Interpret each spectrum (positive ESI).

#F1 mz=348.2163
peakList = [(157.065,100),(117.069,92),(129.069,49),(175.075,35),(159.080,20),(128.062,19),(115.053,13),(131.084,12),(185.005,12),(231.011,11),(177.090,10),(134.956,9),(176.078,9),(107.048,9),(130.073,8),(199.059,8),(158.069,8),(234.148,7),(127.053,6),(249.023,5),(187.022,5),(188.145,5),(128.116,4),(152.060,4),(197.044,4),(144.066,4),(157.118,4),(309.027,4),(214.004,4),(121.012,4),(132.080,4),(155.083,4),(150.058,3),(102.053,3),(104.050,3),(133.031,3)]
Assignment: Ion formula probably C20H30NO4+. A better scan would help confirm this. Confidence 0.76. Eluted at 443 s.
Annotated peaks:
- 107.048 C7H7O+
- 115.053 C9H7+
- 117.069 C9H9+
- 127.053 C10H7+
- 129.069 C10H9+
- 131.084 C10H11+
- 144.066 C6H10NO3+
- 157.065 C11H9O+
- 159.080 C11H11O+
- 175.075 C11H11O2+
- 177.090 C11H13O2+
- 234.148 C14H20NO2+

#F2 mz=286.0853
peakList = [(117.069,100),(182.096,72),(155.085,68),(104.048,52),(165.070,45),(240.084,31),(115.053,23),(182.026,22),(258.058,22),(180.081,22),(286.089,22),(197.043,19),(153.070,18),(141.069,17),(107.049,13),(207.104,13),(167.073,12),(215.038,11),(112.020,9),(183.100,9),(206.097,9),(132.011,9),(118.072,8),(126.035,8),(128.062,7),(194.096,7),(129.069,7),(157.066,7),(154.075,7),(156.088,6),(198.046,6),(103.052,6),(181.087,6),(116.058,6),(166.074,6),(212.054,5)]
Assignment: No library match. Formula candidates: C16H16NO2S+ 0.37. Eluted at 442 s.

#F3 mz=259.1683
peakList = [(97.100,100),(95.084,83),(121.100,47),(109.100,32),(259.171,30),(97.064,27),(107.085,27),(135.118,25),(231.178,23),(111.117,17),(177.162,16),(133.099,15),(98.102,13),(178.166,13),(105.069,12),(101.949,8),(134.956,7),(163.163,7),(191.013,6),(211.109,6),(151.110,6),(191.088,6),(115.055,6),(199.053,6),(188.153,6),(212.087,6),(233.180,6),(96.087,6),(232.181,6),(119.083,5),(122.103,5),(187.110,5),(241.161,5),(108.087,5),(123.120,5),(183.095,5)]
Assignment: Ion formula probably C17H23O2+. A better scan would help confirm this. Confidence 0.72. Eluted at 455 s.
Chance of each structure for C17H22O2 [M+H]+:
- 3,7-dimethylocta-1,6-dien-3-yl benzoate, C=CC(C)(CCC=C(C)C)OC(=O)c1ccccc1 (21%)
- other (79%)
Annotated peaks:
- 95.084 C7H11+
- 97.064 C6H9O+
- 97.100 C7H13+
- 105.069 C8H9+
- 107.085 C8H11+
- 109.100 C8H13+
- 111.117 C8H15+
- 115.055 C9H7+
- 119.083 C9H11+
- 121.100 C9H13+
- 151.110 C10H15O+
- 177.162 C13H21+ loss of C4H2O2
- 187.110 C13H15O+ loss of C4H8O
- 211.109 C15H15O+ loss of C2H8O
- 259.171 C17H23O2+ (precursor)

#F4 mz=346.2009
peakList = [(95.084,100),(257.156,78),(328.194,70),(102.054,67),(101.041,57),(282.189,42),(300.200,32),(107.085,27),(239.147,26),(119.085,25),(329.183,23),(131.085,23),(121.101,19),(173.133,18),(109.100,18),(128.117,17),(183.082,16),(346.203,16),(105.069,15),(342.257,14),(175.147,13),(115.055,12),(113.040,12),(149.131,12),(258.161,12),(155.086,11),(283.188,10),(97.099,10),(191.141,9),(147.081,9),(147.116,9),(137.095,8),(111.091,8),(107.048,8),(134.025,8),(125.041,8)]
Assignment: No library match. Formula candidates: C17H32NO4S+ 0.70. Top candidate: [M+H]+ of C17H31NO4S. If C17H32NO4S+: fragments: 328.194 C17H30NO3S+, 300.200 C16H30NO2S+, 283.188 C16H27O4+, 282.189 C16H28NOS+, 257.156 C14H25O2S+, 239.147 C14H23OS+, 191.141 C13H19O+, 183.082 C10H15OS+, 175.147 C13H19+, 149.131 C11H17+, 147.116 C11H15+, 147.081 C10H11O+, 137.095 C9H13O+, 134.025 C4H8NO2S+, 131.085 C10H11+, 125.041 C7H9S+, 121.101 C9H13+, 119.085 C9H11+, 113.040 C6H9S+, 109.100 C8H13+, 107.085 C8H11+, 107.048 C7H7O+, 105.069 C8H9+, 102.054 C4H8NO2+, 101.041 C5H9S+, 97.099 C7H13+, 95.084 C7H11+. Eluted at 418 s.

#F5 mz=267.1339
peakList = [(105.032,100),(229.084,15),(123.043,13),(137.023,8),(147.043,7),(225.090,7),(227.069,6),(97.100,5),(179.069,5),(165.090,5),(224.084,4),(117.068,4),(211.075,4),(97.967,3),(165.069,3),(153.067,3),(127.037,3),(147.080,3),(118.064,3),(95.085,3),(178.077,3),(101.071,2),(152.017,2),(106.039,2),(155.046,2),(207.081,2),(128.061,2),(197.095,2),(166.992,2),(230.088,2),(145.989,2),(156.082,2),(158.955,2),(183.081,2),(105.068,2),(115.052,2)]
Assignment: Ion formula probably C16H20NaO2+. This ion alone may not settle the call. Confidence 0.74. Eluted at 421 s.
Annotated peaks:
- 97.100 C7H13+
- 123.043 C7H7O2+
- 147.043 C9H7O2+

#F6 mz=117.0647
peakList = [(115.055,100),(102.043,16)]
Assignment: Ion formula probably C4H9N2O2+. Much of the strong signal is not assigned to this ion. Eluted at 444 s.

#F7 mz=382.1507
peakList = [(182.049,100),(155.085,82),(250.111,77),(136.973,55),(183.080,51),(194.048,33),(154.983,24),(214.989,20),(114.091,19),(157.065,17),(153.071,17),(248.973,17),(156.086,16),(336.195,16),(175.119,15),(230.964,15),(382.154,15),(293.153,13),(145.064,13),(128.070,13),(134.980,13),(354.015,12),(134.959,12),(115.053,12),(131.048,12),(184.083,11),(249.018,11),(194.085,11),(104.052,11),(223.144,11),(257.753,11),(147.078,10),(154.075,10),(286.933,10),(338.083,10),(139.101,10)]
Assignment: [M+H]+ of C16H23N5O4S; best candidate, uncertain: CSc1nc(NCC=C(C)C)c2ncn(C3OC(CO)C(O)C3O)c2n1. Confidence 0.68. Eluted at 426 s.
Chance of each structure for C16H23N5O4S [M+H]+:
- CSc1nc(NCC=C(C)C)c2ncn(C3OC(CO)C(O)C3O)c2n1 (68%)
- other (32%)
Annotated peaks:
- 104.052 C4H10NS+
- 114.091 C6H12NO+
- 115.053 C9H7+
- 128.070 C6H10NO2+
- 131.048 C9H7O+
- 145.064 C10H9O+
- 147.078 C10H11O+
- 153.071 C9H13S+
- 155.085 C12H11+
- 157.065 C11H9O+
- 175.119 C6H15N4O2+
- 194.085 C7H16NO3S+
- 223.144 C12H19N2O2+
- 249.018 C12H9O4S+
- 250.111 C11H16N5S+
- 382.154 C16H24N5O4S+ (precursor)

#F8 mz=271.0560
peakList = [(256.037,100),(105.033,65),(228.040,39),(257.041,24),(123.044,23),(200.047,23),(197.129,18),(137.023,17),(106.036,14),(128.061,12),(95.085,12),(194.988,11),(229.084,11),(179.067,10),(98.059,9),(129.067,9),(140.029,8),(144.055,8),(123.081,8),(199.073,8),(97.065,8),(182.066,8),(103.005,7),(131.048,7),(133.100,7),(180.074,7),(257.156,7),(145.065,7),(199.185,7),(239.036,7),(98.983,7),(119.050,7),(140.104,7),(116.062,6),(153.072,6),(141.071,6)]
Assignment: Ion formula probably C15H11O5+. A better scan would help confirm this. Confidence 0.76. Eluted at 436 s.
Annotated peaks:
- 105.033 C7H5O+
- 123.044 C7H7O2+
- 131.048 C9H7O+
- 137.023 C7H5O3+
- 141.071 C11H9+
- 199.073 C13H11O2+ loss of C2O3

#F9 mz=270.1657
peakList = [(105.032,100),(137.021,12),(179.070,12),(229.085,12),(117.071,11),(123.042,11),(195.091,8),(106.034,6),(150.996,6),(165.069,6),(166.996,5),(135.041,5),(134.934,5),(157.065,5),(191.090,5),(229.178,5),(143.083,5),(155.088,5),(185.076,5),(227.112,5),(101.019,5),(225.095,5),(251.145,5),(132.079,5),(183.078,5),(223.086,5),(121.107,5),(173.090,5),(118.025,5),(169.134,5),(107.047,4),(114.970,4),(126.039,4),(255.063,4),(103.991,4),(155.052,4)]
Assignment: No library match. Formula candidates: C14H24NO4+ 0.11. Eluted at 458 s.

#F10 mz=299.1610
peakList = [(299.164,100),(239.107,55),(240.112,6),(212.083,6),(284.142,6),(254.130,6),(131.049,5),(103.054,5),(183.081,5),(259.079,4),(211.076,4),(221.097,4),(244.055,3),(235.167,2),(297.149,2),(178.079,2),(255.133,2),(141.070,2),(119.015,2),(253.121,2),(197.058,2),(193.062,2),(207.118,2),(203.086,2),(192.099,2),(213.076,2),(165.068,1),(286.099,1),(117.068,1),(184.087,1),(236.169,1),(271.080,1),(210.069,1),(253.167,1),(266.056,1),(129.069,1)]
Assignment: Likely formula C14H28O3S ([M+Na]+, ion C14H28NaO3S+). This ion alone may not settle the call. Confidence 0.88. Eluted at 455 s.
Annotated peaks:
- 103.054 C8H7+
- 183.081 C8H16NaOS+
- 211.076 C9H16NaO2S+ loss of C5H12O
- 235.167 C13H24NaO2+ loss of CH4OS
- 239.107 C11H20NaO2S+ loss of C3H8O
- 299.164 C14H28NaO3S+ (precursor)

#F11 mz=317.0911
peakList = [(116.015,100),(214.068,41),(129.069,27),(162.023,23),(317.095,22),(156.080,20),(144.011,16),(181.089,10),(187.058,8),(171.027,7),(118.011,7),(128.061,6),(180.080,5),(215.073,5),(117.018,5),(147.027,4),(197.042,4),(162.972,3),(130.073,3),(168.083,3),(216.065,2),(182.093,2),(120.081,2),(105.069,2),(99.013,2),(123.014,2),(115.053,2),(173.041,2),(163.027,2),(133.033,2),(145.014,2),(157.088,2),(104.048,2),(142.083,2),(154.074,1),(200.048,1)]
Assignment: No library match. Formula candidates: C11H22KN2O4S+ 0.39; C9H22N2O6PS+ 0.39. Eluted at 450 s.

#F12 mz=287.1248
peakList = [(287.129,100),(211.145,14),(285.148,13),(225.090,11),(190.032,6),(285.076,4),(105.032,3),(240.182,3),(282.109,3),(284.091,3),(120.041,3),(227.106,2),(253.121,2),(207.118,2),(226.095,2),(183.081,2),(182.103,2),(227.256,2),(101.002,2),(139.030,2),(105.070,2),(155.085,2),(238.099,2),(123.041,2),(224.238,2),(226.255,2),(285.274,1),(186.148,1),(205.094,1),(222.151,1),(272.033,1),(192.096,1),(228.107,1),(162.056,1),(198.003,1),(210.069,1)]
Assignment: Ion formula probably C17H19O4+. A better scan would help confirm this. Eluted at 420 s.

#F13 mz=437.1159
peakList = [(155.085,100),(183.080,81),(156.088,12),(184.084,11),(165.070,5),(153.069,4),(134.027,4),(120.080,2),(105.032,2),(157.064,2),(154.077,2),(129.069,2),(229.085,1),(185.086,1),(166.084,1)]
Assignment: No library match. Formula candidates: C19H21N2O10+ 0.34. Eluted at 408 s.

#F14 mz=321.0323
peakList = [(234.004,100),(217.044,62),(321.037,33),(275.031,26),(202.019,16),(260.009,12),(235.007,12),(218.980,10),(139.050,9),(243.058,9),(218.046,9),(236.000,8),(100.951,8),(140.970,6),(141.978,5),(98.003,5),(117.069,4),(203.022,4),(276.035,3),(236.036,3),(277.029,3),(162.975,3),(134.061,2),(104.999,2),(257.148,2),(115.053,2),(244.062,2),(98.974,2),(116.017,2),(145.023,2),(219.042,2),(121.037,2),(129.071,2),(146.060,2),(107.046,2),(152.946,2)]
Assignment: Likely formula C14H12N2O3S2 ([M+H]+, ion C14H13N2O3S2+). Confidence 0.79. Eluted at 456 s.
Chance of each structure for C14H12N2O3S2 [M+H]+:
- COc1ccccc1-c1nc(C2=NC(C(=O)O)CS2)cs1 (in silico) (13%)
- other (87%)
Annotated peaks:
- 100.951 C3HS2+
- 117.069 C9H9+
- 139.050 C6H7N2O2+
- 141.978 C5H4NS2+
- 234.004 C11H8NOS2+ loss of C3H5NO2
- 243.058 C13H11N2OS+ loss of CH2O2S
- 275.031 C13H11N2OS2+ loss of CH2O2
- 321.037 C14H13N2O3S2+ (precursor)

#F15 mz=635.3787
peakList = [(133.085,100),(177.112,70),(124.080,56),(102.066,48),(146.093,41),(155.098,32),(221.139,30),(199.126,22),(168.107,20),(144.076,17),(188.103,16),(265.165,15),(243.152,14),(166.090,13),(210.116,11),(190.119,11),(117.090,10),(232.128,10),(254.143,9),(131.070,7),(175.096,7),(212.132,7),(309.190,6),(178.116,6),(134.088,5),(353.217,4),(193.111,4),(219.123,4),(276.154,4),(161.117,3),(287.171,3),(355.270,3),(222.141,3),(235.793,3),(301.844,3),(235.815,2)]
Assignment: Likely HO-PEG14-OH, OCCOCCOCCOCCOCCOCCOCCOCCOCCOCCOCCOCCOCCOCCO or a close isomer (C28H58O15, [M+H]+). Class: Organooxygen compounds. Confidence 0.88. Eluted at 457 s.
Chance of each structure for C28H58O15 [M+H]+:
- HO-PEG14-OH, OCCOCCOCCOCCOCCOCCOCCOCCOCCOCCOCCOCCOCCOCCO (43%)
- other (57%)
Annotated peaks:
- 117.090 C6H13O2+
- 131.070 C6H11O3+
- 175.096 C8H15O4+
- 221.139 C10H21O5+
- 265.165 C12H25O6+
- 309.190 C14H29O7+
- 353.217 C16H33O8+

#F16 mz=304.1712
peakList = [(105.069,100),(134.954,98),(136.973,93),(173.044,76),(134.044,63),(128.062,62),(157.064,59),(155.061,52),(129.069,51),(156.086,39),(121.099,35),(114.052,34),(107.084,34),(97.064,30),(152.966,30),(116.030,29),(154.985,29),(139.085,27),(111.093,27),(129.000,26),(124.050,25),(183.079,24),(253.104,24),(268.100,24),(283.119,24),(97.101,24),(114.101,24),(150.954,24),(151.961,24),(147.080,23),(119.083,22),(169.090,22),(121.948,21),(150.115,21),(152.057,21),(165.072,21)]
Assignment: Ion formula probably C14H26NO6+. A better scan would help confirm this. Eluted at 411 s.

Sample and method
Species: Photorhabdus or Xenorhabdus
MS platform: impact
Preparation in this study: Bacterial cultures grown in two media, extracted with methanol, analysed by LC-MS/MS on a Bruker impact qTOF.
Material: bacterial culture extract
Extract: methanol
Method: Bruker impact qTOF LC-MS/MS
Title: PhotoXeno Thai screen
